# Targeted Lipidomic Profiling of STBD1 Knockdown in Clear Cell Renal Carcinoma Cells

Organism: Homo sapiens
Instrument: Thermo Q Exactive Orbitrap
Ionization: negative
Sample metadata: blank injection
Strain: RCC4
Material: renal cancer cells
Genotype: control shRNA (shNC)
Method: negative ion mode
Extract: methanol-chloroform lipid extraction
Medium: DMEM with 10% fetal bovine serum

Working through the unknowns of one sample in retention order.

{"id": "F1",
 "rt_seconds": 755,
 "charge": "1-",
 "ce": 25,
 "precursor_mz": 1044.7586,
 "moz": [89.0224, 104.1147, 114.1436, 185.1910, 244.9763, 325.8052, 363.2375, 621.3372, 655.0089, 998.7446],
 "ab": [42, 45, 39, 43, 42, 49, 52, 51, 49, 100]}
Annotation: Composition C57H106NO15-; not identified further. A better scan would help confirm this.

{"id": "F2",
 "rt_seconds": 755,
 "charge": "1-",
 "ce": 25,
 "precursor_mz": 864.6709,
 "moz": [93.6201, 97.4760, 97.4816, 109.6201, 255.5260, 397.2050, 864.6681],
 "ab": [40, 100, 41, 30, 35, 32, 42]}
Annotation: Tentative composition C47H95NO10P-. This ion alone may not settle the call. Some main peaks are unassigned, so the spectrum may be mixed.

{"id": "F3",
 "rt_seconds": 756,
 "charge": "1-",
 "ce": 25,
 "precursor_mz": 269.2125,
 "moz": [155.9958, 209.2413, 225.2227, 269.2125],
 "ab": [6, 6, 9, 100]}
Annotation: Tentative composition C16H29O3-.
